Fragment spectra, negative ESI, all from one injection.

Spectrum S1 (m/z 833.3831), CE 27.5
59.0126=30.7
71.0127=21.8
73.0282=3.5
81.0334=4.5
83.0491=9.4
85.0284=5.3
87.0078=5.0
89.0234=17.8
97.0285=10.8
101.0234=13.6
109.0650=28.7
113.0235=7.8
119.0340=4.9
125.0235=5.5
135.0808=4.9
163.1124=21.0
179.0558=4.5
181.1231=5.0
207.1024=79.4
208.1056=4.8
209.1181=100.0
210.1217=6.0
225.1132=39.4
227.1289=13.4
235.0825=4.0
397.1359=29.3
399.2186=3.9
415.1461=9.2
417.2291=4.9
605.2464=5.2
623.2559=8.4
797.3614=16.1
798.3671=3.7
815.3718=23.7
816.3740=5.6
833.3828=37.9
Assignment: Tentative composition C39H61O19-.
Peak assignments: 163.1124 C11H15O-; 179.0558 C6H11O6-; 181.1231 C11H17O2-; 207.1024 C12H15O3-; 209.1181 C12H17O3-; 225.1132 C12H17O4-; 227.1289 C12H19O4-; 235.0825 C9H15O7-; 397.1359 C15H25O12-; 415.1461 C15H27O13-; 417.2291 C24H33O6-; 605.2464 C27H41O15-; 623.2559 C27H43O16-; 797.3614 C39H57O17- (2 H2O lost); 815.3718 C39H59O18- (H2O lost); 833.3828 precursor

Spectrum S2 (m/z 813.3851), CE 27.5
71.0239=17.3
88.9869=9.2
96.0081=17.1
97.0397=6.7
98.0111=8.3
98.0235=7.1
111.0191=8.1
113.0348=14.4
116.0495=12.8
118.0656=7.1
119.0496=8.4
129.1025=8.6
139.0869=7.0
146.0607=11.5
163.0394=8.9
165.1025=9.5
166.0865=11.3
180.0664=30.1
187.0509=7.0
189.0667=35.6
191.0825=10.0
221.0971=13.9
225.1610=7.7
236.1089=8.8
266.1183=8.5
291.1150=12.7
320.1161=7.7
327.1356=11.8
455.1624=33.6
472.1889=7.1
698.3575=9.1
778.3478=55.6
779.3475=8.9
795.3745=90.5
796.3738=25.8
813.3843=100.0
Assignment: Precursor loses H2O to 795.3745, H2O + NH3 to 778.3478.

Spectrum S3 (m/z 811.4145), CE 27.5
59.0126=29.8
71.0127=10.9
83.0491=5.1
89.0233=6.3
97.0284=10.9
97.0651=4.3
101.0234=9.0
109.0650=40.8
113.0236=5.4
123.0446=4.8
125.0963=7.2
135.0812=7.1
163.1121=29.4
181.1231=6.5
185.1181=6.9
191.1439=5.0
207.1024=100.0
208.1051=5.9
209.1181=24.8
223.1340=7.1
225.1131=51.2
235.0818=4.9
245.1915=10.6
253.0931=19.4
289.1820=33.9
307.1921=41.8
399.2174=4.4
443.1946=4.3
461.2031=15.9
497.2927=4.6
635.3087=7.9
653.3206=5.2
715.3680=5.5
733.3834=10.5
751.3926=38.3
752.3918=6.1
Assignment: Tentative composition C41H63O16-.
Peak assignments: 123.0446 C7H7O2-; 135.0812 C9H11O-; 181.1231 C11H17O2-; 185.1181 C10H17O3-; 191.1439 C13H19O-; 207.1024 C12H15O3-; 209.1181 C12H17O3-; 223.1340 C13H19O3-; 225.1131 C12H17O4-; 245.1915 C17H25O-; 253.0931 C9H17O8-; 289.1820 C18H25O3-; 307.1921 C18H27O4-; 399.2174 C24H31O5-; 443.1946 C21H31O10-; 461.2031 C21H33O11-; 497.2927 C30H41O6-; 635.3087 C33H47O12- (C8H16O4 lost); 653.3206 C33H49O13- (C8H14O3 lost); 733.3834 C39H57O13- (C2H6O3 lost); 751.3926 C39H59O14- (C2H4O2 lost)

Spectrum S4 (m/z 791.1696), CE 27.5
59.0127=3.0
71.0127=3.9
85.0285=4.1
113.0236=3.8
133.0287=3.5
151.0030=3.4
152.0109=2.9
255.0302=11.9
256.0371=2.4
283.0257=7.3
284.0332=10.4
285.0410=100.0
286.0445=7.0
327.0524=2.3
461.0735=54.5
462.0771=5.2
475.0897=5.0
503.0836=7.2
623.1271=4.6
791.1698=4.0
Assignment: Tentative composition C35H35O21-.
Peak assignments: 284.0332 C15H8O6-•; 285.0410 C15H9O6-; 461.0735 C21H17O12-; 475.0897 C22H19O12-; 503.0836 C23H19O13-; 623.1271 C27H27O17- (C8H8O4 lost); 791.1698 precursor

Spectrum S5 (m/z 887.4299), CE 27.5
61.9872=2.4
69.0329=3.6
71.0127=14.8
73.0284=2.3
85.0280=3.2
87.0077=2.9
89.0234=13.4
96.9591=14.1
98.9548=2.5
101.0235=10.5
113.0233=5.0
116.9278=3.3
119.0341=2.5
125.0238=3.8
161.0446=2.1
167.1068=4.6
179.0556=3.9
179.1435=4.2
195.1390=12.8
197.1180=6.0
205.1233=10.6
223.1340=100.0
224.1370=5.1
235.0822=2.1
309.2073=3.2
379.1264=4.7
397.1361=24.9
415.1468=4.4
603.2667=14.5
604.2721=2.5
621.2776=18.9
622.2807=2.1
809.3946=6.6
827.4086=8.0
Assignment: Tentative composition C43H67O19-.
Peak assignments: 195.1390 C12H19O2-; 197.1180 C11H17O3-; 205.1233 C13H17O2-; 223.1340 C13H19O3-; 379.1264 C15H23O11-; 397.1361 C15H25O12-; 415.1468 C15H27O13-; 603.2667 C28H43O14-; 621.2776 C28H45O15-; 827.4086 C41H63O17- (C2H4O2 lost)

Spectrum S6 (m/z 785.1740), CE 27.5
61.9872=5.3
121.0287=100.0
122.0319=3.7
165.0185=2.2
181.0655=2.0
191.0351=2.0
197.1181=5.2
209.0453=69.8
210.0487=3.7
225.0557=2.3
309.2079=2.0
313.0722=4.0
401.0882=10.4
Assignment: Tentative composition C40H33O17-.

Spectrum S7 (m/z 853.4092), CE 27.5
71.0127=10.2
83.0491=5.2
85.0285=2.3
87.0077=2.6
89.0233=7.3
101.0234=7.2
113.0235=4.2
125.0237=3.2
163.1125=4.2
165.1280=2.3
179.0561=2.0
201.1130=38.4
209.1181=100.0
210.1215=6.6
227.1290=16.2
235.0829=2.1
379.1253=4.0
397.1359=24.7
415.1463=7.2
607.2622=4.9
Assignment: Tentative composition C39H65O20-.
Peak assignments: 163.1125 C11H15O-; 201.1130 C10H17O4-; 209.1181 C12H17O3-; 227.1290 C12H19O4-; 379.1253 C15H23O11-; 397.1359 C15H25O12-; 415.1463 C15H27O13-; 607.2622 C27H43O15-

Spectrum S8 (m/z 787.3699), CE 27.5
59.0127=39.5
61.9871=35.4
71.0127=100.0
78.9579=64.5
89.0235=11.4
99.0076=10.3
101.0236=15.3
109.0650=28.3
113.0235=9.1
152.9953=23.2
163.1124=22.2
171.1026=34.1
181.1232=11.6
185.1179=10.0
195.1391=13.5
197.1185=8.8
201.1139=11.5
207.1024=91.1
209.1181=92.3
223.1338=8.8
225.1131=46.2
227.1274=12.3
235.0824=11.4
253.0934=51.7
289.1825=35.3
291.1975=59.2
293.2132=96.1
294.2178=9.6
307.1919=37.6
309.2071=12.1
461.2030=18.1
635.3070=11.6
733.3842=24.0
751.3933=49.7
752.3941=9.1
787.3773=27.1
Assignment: Precursor loses HCl to 751.3933.

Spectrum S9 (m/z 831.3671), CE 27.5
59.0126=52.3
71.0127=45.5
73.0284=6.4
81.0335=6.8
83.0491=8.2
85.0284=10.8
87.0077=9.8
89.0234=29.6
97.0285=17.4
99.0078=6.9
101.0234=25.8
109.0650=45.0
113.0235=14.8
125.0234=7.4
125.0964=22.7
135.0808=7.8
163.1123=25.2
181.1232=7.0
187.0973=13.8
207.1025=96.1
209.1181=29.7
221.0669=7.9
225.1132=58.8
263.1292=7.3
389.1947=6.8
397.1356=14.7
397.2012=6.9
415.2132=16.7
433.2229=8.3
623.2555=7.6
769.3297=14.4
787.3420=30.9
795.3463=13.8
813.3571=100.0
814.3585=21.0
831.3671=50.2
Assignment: Precursor loses H2O to 813.3571, 2 H2O to 795.3463.

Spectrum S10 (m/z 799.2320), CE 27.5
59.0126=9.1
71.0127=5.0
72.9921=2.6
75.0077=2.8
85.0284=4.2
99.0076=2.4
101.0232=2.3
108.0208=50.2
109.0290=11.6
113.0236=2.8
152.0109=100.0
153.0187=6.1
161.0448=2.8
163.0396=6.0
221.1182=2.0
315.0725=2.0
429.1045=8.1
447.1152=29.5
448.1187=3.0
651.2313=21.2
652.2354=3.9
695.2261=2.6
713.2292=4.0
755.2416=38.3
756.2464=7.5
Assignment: Precursor loses CO2 to 755.2416. Low-mass fragments fit 108.0208 C4H2N3O-.

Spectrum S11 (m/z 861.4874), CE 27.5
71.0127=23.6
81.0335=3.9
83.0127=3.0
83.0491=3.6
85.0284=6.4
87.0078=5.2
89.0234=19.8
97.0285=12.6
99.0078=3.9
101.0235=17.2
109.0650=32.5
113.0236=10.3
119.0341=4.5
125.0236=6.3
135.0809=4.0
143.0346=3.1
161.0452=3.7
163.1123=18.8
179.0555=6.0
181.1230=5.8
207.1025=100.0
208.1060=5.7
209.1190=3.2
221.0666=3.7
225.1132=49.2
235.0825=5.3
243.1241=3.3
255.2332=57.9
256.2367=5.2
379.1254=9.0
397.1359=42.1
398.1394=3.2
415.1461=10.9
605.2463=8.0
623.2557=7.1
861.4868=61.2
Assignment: Likely formula C43H74O17 ([M-H]-, ion C43H73O17-).
Peak assignments: 135.0809 C9H11O-; 163.1123 C11H15O-; 181.1230 C11H17O2-; 207.1025 C12H15O3-; 225.1132 C12H17O4-; 235.0825 C9H15O7-; 255.2332 C16H31O2-; 379.1254 C15H23O11-; 397.1359 C15H25O12-; 415.1461 C15H27O13-; 605.2463 C27H41O15-; 623.2557 C27H43O16-; 861.4868 precursor

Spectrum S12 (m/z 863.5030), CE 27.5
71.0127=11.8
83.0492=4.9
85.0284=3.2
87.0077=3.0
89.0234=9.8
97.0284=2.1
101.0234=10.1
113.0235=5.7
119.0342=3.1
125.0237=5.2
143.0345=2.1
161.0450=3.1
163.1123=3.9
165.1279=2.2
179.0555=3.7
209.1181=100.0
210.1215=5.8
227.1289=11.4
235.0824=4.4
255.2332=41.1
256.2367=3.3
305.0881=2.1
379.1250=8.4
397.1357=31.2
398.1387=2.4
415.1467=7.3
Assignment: Tentative composition C43H75O17-.
Peak assignments: 209.1181 C12H17O3-; 227.1289 C12H19O4-; 235.0824 C9H15O7-; 255.2332 C16H31O2-; 379.1250 C15H23O11-; 397.1357 C15H25O12-; 415.1467 C15H27O13-

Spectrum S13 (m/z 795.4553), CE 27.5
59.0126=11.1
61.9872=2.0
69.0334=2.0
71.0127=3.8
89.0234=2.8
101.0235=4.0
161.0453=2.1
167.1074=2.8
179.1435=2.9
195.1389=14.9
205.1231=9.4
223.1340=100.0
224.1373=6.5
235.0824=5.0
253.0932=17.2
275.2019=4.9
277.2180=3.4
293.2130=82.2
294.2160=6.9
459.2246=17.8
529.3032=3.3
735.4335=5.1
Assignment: Tentative composition C42H67O14-.
Peak assignments: 195.1389 C12H19O2-; 205.1231 C13H17O2-; 223.1340 C13H19O3-; 235.0824 C9H15O7-; 253.0932 C9H17O8-; 275.2019 C18H27O2-; 293.2130 C18H29O3-; 459.2246 C22H35O10-; 735.4335 C40H63O12- (C2H4O2 lost)

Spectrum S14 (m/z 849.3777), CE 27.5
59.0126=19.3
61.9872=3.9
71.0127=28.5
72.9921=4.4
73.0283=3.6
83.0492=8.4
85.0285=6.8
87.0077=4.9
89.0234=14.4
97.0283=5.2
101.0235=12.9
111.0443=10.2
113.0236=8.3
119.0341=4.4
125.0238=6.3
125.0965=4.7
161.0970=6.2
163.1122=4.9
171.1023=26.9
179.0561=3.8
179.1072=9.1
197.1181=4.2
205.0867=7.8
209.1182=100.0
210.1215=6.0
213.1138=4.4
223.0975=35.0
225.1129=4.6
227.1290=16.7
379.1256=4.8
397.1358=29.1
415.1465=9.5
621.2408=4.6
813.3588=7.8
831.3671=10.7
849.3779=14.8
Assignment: Likely formula C39H62O20 ([M-H]-, ion C39H61O20-).
Peak assignments: 125.0238 C6H5O3-; 125.0965 C8H13O-; 161.0970 C11H13O-; 171.1023 C9H15O3-; 179.1072 C11H15O2-; 197.1181 C11H17O3-; 205.0867 C12H13O3-; 209.1182 C12H17O3-; 213.1138 C11H17O4-; 223.0975 C12H15O4-; 225.1129 C12H17O4-; 227.1290 C12H19O4-; 379.1256 C15H23O11-; 397.1358 C15H25O12-; 415.1465 C15H27O13-; 621.2408 C27H41O16-; 813.3588 C39H57O18- (2 H2O lost); 831.3671 C39H59O19- (H2O lost); 849.3779 precursor

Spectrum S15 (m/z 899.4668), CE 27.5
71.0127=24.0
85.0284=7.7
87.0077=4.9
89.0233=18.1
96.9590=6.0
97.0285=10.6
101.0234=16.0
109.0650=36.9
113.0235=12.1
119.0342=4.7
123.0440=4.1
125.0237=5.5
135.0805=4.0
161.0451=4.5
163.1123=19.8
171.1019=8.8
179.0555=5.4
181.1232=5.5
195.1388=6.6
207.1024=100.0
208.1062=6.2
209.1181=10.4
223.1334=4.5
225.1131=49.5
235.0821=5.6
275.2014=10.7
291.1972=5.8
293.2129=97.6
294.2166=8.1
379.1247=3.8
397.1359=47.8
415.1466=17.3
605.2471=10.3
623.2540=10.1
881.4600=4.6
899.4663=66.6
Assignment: Tentative composition C45H71O18-.
Peak assignments: 161.0451 C6H9O5-; 163.1123 C11H15O-; 181.1232 C11H17O2-; 195.1388 C12H19O2-; 207.1024 C12H15O3-; 209.1181 C12H17O3-; 225.1131 C12H17O4-; 235.0821 C9H15O7-; 275.2014 C18H27O2-; 291.1972 C18H27O3-; 293.2129 C18H29O3-; 397.1359 C15H25O12-; 415.1466 C15H27O13-; 605.2471 C27H41O15-; 899.4663 precursor

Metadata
Organism listed for the study: Causonis japonica
Acquired on: Q Exactive
Title: Reference metabolome of Causonis japonica, several tissues, redundant spectra removed
